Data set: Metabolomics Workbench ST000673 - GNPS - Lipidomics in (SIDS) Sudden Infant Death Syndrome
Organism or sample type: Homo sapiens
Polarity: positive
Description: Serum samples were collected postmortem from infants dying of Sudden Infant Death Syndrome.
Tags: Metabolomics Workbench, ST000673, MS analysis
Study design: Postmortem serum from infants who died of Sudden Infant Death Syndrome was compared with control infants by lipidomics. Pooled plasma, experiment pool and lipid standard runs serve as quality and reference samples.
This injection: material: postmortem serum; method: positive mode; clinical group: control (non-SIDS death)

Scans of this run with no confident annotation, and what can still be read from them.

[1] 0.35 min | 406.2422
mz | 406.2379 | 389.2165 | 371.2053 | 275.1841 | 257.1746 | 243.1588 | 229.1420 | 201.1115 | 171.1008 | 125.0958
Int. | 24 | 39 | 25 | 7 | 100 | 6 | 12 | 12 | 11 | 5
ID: Best ion formula, uncertain: C19H36NO8+.
Structure candidates for C19H32O8 [M+NH4]+, most likely first: CC(C)(COC(=O)CCCCCCCC(=O)O)COC(=O)CCCC(=O)O (in silico) (0.20) | none of these (0.80)
Fragment ions: 125.0958 C8H13O+ | 171.1008 C9H15O3+ | 201.1115 C10H17O4+ | 229.1420 C12H21O4+ | 243.1588 C13H23O4+ | 257.1746 C14H25O4+ | 275.1841 C14H27O5+ | 371.2053 C19H31O7+ loss of H2O + NH3 | 389.2165 C19H33O8+ loss of NH3

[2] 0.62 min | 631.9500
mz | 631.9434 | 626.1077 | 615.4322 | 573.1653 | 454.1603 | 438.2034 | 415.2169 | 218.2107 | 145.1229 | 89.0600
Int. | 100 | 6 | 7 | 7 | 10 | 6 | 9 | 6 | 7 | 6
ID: By mass alone: 145.1229 C8H17O2+, 89.0600 C4H9O2+.

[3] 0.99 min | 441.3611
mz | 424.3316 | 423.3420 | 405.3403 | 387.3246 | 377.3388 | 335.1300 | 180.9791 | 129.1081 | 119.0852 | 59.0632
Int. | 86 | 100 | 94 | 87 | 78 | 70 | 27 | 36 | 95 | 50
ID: Losses from the precursor: 2 H2O to 405.3403. By mass alone: 119.0852 C9H11+.
